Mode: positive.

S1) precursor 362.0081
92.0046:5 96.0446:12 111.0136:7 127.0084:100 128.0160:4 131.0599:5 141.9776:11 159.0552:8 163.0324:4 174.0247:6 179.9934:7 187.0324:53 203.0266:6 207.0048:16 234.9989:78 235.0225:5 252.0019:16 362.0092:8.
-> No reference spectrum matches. Tentative formulas, best first: C14H8N3O7S+, score 0.36. Small ions: 131.0599 C8H7N2+. Retention time: 1.6 min.

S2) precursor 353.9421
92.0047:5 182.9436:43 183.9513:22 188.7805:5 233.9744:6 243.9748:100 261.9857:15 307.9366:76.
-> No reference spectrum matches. Tentative formulas, best first: C13H9BrNO4S+, score 0.13. Neutral losses: CH2O2 to 307.9366. Retention time: 1.6 min.

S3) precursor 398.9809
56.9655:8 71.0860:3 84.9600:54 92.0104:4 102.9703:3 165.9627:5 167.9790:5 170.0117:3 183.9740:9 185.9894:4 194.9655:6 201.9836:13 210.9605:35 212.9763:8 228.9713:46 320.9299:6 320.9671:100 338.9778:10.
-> Likely inorganic or metal-containing ion. Confidence 0.80. Retention time: 1.6 min.

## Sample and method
Mass spectrometer: LTQ Orbitrap
Study design: A set of pure natural compounds isolated from various plant species by a company, run as standards for MS/MS spectral library building. No experimental comparison is designed.
Preparation in this study: Pure compounds analysed by LC-MS/MS on an LTQ Orbitrap in positive ion mode.
Sample: material: pure plant-isolated natural compound; run type: standard; method: LTQ Orbitrap, positive mode
Title: MSMS-Chooser-[PF078-Stds-01]
Keywords: Natural produtcs, Plant isolated compounds, Pure compounds
Accession: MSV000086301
